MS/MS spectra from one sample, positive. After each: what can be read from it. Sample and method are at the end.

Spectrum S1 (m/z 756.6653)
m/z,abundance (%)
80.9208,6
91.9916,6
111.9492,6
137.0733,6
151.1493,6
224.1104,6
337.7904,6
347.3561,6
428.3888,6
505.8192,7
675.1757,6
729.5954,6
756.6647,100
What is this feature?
Likely siloxane background ion. A better scan would help confirm this. Confidence 0.93. Retention time: 703 s. Energy setting: 21.

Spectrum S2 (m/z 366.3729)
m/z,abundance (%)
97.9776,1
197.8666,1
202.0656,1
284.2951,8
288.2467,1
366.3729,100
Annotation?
Tentative composition C24H48NO+. Confidence 0.89. Retention time: 703 s. Energy setting: 21.
Peak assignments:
- 284.2951: C18H38NO+ (C6H10 lost)
- 366.3729: C24H48NO+ precursor

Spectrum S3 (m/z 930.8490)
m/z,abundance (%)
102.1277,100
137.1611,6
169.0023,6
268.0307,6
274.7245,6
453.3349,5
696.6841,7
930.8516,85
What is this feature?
Tentative composition C59H112NO6+. Confidence 0.65. Retention time: 705 s. Energy setting: 21.
Peak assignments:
- 453.3349: C30H45O3+
- 930.8516: C59H112NO6+ precursor

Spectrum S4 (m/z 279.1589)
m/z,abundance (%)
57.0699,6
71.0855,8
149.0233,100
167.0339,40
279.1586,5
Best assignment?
[M+H]+ of C16H22O4; best candidate, uncertain: MEHP, CCCCC(CC)COC(=O)c1ccccc1C(=O)O. Likely class: Benzene and substituted derivatives. Confidence 0.67. Retention time: 706 s. Energy setting: 21.
Chance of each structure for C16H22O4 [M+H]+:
- MEHP, CCCCC(CC)COC(=O)c1ccccc1C(=O)O, p=0.67
- Octyl hydrogen phthalate, CCCCCCCCOC(=O)c1ccccc1C(=O)O, p=0.04
- none of these, p=0.29
Peak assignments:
- 57.0699: C4H9+
- 71.0855: C5H11+
- 149.0233: C8H5O3+ (C8H18O lost)
- 167.0339: C8H7O4+ (C8H16 lost)
- 279.1586: C16H23O4+ precursor

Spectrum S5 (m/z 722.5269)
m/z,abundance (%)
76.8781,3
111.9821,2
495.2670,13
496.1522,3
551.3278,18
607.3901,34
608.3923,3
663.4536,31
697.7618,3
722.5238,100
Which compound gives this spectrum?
Mass differences fit C3H9N to 663.4536. Ranked ion formulas (unconfirmed): C45H73NO4P+ (70% of fragment height). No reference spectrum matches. Retention time: 706 s. Energy setting: 21.

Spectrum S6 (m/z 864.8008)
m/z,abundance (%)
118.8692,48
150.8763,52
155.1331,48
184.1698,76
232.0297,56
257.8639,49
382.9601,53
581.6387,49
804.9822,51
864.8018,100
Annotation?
Tentative composition C54H106NO6+. A better scan would help confirm this. Much of the strong signal is not assigned to this ion. Retention time: 706 s. Energy setting: 21.

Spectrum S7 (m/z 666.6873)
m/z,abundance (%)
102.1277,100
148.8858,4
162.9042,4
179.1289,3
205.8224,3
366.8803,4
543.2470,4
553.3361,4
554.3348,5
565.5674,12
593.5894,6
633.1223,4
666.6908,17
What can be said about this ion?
Ranked ion formulas (unconfirmed): C42H88N3O2+ (40% of fragment height). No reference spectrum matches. Retention time: 706 s. Energy setting: 21.

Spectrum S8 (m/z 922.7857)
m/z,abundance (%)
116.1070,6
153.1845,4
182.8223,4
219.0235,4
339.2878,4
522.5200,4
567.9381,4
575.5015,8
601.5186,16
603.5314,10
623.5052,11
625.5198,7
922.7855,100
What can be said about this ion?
Ion formula C59H104NO6+; adduct and structure open. Retention time: 707 s. Energy setting: 21.

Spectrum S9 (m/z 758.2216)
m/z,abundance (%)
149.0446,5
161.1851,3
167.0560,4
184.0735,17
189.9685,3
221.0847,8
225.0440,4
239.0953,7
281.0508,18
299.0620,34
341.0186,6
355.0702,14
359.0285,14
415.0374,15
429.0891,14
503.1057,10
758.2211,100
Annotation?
No formula scored well. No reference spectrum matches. The spectrum may be mixed. Retention time: 707 s. Energy setting: 21.

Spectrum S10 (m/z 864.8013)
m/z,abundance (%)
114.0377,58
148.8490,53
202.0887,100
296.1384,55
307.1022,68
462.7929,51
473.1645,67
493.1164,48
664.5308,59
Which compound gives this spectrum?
Tentative composition C54H106NO6+. A better scan would help confirm this. Much of the strong signal is not assigned to this ion. Retention time: 707 s. Energy setting: 21.

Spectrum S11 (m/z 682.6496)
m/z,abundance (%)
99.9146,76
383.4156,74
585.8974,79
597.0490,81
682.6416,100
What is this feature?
Likely siloxane background ion. A better scan would help confirm this. Confidence 0.93. Retention time: 708 s. Energy setting: 21.

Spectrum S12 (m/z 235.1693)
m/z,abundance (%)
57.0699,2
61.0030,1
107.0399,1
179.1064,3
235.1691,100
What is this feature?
C15H23O2+; most likely C15H22O2 as [M+H]+. No structure assigned. Confidence 0.78. Retention time: 708 s. Energy setting: 21.
Chance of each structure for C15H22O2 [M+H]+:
- 3,5-Ditert-butyl-4-hydroxybenzaldehyde, CC(C)(C)c1cc(C=O)cc(C(C)(C)C)c1O, p=0.30
- 3,5-Di-tert-butylsalicylaldehyde, CC(C)(C)c1cc(C=O)c(O)c(C(C)(C)C)c1, p=0.10
- butan-2-yl 4-tert-butylbenzoate, CCC(C)OC(=O)c1ccc(C(C)(C)C)cc1, p=0.04
- none of these, p=0.56
Peak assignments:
- 57.0699: C4H9+ (C11H14O2 lost)
- 179.1064: C11H15O2+ (C4H8 lost)
- 235.1691: C15H23O2+ precursor

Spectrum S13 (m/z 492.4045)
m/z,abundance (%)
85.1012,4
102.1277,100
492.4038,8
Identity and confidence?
Tentative composition C30H54NO4+. Confidence 0.62. Retention time: 709 s. Energy setting: 21.
Peak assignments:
- 85.1012: C6H13+
- 102.1277: C6H16N+
- 492.4038: C30H54NO4+ precursor

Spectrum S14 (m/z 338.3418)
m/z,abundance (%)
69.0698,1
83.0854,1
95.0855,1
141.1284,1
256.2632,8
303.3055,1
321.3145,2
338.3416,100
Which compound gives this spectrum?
C22H44NO+; most likely C22H43NO as [M+H]+. No structure assigned. Confidence 0.74. Retention time: 709 s. Energy setting: 21.
Chance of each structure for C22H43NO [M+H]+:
- N-cyclohexylhexadecanamide, CCCCCCCCCCCCCCCC(=O)NC1CCCCC1, p=0.11
- none of these, p=0.89
Peak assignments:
- 69.0698: C5H9+
- 83.0854: C6H11+
- 95.0855: C7H11+
- 256.2632: C16H34NO+ (C6H10 lost)
- 303.3055: C22H39+ (H2O + NH3 lost)
- 321.3145: C22H41O+ (NH3 lost)
- 338.3416: C22H44NO+ precursor

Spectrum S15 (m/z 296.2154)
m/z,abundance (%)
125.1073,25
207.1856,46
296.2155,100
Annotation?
Ranked ion formulas (unconfirmed): C16H30N3S+ (90% of fragment height). If C16H30N3S+: fragments: 207.1856 C13H23N2+, 125.1073 C7H13N2+. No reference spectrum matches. Retention time: 710 s. Energy setting: 21.

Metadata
Organism: Homo sapiens; human cytomegalovirus
MS platform: Thermo Orbitrap Exploris 240
Run details: treatment: HCMV infection with phosphonoacetic acid; time: 72 hours post infection; material: cultured primary fibroblast cells; dose: 100 ug/mL; strain: primary human foreskin fibroblasts (HFF); method: positive mode, reversed phase C18
Dataset: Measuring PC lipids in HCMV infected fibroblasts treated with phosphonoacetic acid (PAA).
